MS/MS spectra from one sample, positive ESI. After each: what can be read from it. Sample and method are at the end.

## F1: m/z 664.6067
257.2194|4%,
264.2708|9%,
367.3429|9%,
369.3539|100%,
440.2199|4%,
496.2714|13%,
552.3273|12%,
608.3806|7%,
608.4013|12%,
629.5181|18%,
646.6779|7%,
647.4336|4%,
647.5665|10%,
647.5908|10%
Formula: undetermined. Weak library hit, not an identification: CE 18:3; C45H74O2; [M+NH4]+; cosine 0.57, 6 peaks. Observed at 9.2 min.

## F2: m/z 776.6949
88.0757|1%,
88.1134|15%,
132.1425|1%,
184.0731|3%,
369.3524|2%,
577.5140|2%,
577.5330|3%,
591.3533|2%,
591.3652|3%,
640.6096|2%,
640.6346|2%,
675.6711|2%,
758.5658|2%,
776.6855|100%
Small ions: 88.1134 C5H14N+, 88.0757 C4H10NO+. Formula: undetermined. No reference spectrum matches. Observed at 9.2 min.

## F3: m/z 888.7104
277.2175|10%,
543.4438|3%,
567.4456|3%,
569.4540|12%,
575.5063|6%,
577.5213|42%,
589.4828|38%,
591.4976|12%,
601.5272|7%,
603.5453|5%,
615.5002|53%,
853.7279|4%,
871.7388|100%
Ion formula C57H94NO6+; adduct and structure open. Class: Glycerolipids. Observed at 9.4 min.
Annotated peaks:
277.2175 = C18H29O2+
575.5063 = C37H67O4+
577.5213 = C37H69O4+
589.4828 = C37H65O5+
591.4976 = C37H67O5+
615.5002 = C39H67O5+

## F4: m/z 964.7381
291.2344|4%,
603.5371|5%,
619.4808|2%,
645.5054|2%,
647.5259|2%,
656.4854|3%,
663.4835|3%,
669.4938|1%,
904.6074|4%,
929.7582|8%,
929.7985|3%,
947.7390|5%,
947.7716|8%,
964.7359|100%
Ion formula probably C63H98NO6+. Observed at 9.5 min.
Annotated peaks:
291.2344 = C19H31O2+
603.5371 = C39H71O4+
645.5054 = C47H65O+
656.4854 = C44H64O4+•
663.4835 = C46H63O3+
669.4938 = C45H65O4+
947.7390 = C63H97NO5+•
964.7359 = precursor

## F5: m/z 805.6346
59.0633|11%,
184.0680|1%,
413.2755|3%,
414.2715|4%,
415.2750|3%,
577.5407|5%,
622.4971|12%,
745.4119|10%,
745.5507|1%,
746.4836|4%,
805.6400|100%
Ion formula probably C50H86NaO6+. Another ion of the same compound would help confirm this. Observed at 9.6 min.

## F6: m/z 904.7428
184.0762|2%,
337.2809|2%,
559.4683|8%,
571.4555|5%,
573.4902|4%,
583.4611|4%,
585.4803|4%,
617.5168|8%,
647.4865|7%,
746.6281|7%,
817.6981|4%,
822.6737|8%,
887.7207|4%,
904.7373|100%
Ion formula probably C58H98NO6+. Observed at 9.8 min.
Annotated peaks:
184.0762 = C12H10NO+
571.4555 = C40H59O2+
573.4902 = C37H65O4+
583.4611 = C37H61NO4+•
585.4803 = C37H63NO4+•
617.5168 = C39H69O5+
746.6281 = C46H84NO6+
817.6981 = C54H91NO4+•
822.6737 = C56H88NO3+ (loss of C2H10O3)
887.7207 = C58H95O6+ (loss of NH3)
904.7373 = precursor

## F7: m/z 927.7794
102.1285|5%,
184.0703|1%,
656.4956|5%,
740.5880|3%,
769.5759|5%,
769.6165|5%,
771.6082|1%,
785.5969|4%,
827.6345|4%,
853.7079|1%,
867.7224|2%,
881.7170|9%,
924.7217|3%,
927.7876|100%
Ion formula probably C57H103N2O7+. Another ion of the same compound would help confirm this. Observed at 9.8 min.
Annotated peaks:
102.1285 = C6H16N+
656.4956 = C40H66NO6+
740.5880 = C46H78NO6+
769.6165 = C47H81N2O6+
771.6082 = C47H81NO7+•
853.7079 = C53H93N2O6+ (loss of C4H10O)
867.7224 = C54H95N2O6+ (loss of C3H8O)
881.7170 = C55H95NO7+•
927.7876 = precursor

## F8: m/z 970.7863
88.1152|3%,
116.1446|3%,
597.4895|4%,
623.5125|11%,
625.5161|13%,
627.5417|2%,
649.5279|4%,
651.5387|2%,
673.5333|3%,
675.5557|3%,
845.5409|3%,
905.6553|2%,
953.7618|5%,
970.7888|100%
Ion formula C63H104NO6+; adduct and structure open. Class: Glycerolipids. Observed at 10.1 min.
Annotated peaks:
597.4895 = C39H65O4+
651.5387 = C43H71O4+
673.5333 = C41H71NO6+•
675.5557 = C42H75O6+
953.7618 = C63H101O6+ (loss of NH3)
970.7888 = precursor

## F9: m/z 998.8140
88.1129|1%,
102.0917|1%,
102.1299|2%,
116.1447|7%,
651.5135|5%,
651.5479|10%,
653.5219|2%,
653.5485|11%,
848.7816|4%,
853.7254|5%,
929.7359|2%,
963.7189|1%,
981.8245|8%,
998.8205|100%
Ion formula C65H108NO6+; adduct and structure open. Class: Glycerolipids. Observed at 10.3 min.
Annotated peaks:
651.5135 = C46H67O2+
651.5479 = C39H73NO6+•
653.5219 = C45H67NO2+•
853.7254 = C62H93O+
981.8245 = C65H107NO5+•
998.8205 = precursor

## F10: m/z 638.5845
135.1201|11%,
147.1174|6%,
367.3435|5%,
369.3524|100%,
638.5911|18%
Tentatively the lipid CE 16:2 (C43H72O2, [M+NH4]+). Observed at 10.5 min.
Annotated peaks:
147.1174 = C11H15+
369.3524 = C27H45+
638.5911 = precursor

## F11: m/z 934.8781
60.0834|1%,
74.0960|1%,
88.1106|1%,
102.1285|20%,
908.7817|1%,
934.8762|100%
Small ions: 102.1285 C6H16N+, 74.0960 C4H12N+. Formula: undetermined. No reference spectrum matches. Observed at 10.6 min.

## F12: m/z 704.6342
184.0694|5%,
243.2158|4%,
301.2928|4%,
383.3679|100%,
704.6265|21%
Formula: undetermined. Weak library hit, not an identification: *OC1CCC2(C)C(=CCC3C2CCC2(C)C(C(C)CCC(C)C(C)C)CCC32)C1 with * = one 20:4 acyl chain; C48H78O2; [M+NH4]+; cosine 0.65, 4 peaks. Observed at 10.7 min.

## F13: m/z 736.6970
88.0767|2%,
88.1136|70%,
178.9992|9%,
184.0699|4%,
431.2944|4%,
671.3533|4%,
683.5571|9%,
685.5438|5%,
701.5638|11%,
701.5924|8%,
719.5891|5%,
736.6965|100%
Small ions: 88.1136 C5H14N+. Candidate ion formulas, none certain: C50H90NO2+, score 0.20. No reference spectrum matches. Observed at 10.7 min.

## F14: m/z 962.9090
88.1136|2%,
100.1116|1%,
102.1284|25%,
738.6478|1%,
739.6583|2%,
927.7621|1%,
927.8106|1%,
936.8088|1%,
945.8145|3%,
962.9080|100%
Small ions: 102.1284 C6H16N+, 100.1116 C6H14N+. Formula: undetermined. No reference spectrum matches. Observed at 10.8 min.

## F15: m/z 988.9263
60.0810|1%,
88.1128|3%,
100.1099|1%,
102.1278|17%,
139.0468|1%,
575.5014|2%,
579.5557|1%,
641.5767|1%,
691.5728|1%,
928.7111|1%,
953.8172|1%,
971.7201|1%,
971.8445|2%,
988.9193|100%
Small ions: 102.1278 C6H16N+, 88.1128 C5H14N+. Formula: undetermined. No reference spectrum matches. Observed at 10.9 min.

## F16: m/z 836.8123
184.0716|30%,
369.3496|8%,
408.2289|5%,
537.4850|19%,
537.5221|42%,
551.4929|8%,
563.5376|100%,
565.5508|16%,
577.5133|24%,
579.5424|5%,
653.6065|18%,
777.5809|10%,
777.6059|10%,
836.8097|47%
Ion formula probably C53H106NO5+. This scan alone may not settle the call. Observed at 11.0 min.

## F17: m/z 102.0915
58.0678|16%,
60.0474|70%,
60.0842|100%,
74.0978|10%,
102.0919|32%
Ion formula probably C5H12NO+. Observed at 11.2 min.

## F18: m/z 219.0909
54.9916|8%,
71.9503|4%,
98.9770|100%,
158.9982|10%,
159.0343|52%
Reads as metal adduct ion. Observed at 11.2 min.

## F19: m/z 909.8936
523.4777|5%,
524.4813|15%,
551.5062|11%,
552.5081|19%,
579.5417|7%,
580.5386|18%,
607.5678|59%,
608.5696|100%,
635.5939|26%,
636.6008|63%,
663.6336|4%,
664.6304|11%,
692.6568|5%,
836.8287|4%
Ion formula probably C57H117N2O5+. Another ion of the same compound would help confirm this. Observed at 11.3 min.

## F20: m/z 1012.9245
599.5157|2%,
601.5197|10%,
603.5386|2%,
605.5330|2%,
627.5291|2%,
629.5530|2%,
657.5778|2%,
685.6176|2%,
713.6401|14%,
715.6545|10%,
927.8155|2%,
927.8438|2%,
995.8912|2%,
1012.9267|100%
Ion formula C65H122NO6+; adduct and structure open. Class: Glycerolipids. Observed at 11.3 min.
Annotated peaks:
601.5197 = C39H69O4+
603.5386 = C39H71O4+
627.5291 = C40H69NO4+•
629.5530 = C41H73O4+
685.6176 = C45H81O4+
715.6545 = C46H85NO4+•
927.8438 = C60H111O6+ (loss of C5H11N)
1012.9267 = precursor

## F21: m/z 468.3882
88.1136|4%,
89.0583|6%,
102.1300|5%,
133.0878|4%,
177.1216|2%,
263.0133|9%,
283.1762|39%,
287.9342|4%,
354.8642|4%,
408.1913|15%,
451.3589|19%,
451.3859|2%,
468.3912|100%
Ion formula probably C24H54NO7+. This spectrum alone may not be enough to confirm it. Observed at 11.6 min.

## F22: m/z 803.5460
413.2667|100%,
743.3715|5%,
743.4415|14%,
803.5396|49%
Ion formula probably C48H76NaO8+. Class: Steroids and steroid derivatives. Observed at 11.7 min.
Annotated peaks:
413.2667 = C24H38NaO4+
803.5396 = precursor

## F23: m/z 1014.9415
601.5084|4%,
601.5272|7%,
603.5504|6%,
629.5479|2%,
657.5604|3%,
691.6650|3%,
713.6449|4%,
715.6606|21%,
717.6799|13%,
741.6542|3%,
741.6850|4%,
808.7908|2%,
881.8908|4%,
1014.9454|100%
Ion formula probably C65H124NO6+. Observed at 11.7 min.
Annotated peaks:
601.5084 = C38H67NO4+•
691.6650 = C45H87O4+
713.6449 = C47H85O4+
715.6606 = C47H87O4+
717.6799 = C47H89O4+
808.7908 = C55H102NO2+
1014.9454 = precursor

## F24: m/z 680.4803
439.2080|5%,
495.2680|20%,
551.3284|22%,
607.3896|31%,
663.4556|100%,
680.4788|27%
[M+NH4]+ of C42H63O4P; probably Tris(2,4-di-tert-butylphenyl)phosphate, CC(C)(C)c1ccc(OP(=O)(Oc2ccc(C(C)(C)C)cc2C(C)(C)C)Oc2ccc(C(C)(C)C)cc2C(C)(C)C)c(C(C)(C)C)c1 or a near isomer. Class: Organic phosphoric acids and derivatives. Observed at 12.1 min.
Ranked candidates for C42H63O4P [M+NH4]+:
0.36 Tris(2,4-di-tert-butylphenyl)phosphate, CC(C)(C)c1ccc(OP(=O)(Oc2ccc(C(C)(C)C)cc2C(C)(C)C)Oc2ccc(C(C)(C)C)cc2C(C)(C)C)c(C(C)(C)C)c1
0.04 tris(3,5-ditert-butylphenyl) phosphate, CC(C)(C)c1cc(OP(=O)(Oc2cc(C(C)(C)C)cc(C(C)(C)C)c2)Oc2cc(C(C)(C)C)cc(C(C)(C)C)c2)cc(C(C)(C)C)c1
0.60 something else
Annotated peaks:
439.2080 = C26H32O4P+
495.2680 = C30H40O4P+
551.3284 = C34H48O4P+
607.3896 = C38H56O4P+ (loss of C4H11N)
663.4556 = C42H64O4P+ (loss of NH3)
680.4788 = precursor

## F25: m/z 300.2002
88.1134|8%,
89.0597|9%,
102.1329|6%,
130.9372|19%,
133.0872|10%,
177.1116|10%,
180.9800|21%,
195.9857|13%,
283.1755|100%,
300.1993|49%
[M+NH4]+ of C12H26O7; probably Hexaethylene glycol, OCCOCCOCCOCCOCCOCCO or a near isomer. Class: Organooxygen compounds. Observed at 12.7 min.
Ranked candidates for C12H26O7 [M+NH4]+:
0.45 Hexaethylene glycol, OCCOCCOCCOCCOCCOCCO
0.55 something else
Annotated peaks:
89.0597 = C4H9O2+
133.0872 = C6H13O3+
283.1755 = C12H27O7+ (loss of NH3)

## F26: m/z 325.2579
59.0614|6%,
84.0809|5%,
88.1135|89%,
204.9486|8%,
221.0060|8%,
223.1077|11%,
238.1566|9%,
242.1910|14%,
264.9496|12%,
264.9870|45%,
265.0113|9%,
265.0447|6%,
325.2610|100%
Small ions: 88.1135 C5H14N+, 84.0809 C5H10N+, 59.0614 C2H7N2+. Formula: undetermined. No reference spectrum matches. Observed at 12.9 min.

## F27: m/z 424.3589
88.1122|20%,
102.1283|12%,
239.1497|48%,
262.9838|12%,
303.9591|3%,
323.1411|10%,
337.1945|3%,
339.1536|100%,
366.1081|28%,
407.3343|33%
Neutral losses: NH3 to 407.3343. Small ions: 102.1283 C6H16N+, 88.1122 C5H14N+. Formula: undetermined. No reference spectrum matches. Observed at 13.7 min.

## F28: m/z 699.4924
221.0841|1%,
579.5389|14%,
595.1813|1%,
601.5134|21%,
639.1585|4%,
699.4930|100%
Ion formula probably C37H73NaO8P+. This spectrum alone may not be enough to confirm it. Observed at 13.8 min.

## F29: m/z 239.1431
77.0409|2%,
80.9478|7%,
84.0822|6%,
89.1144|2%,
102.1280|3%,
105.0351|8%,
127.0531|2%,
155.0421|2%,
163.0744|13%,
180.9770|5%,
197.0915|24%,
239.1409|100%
Small ions: 102.1280 C6H16N+. Formula: undetermined. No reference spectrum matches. Observed at 14.0 min.

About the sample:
Method: QTOF positive mode
Run type: pooled QC
Data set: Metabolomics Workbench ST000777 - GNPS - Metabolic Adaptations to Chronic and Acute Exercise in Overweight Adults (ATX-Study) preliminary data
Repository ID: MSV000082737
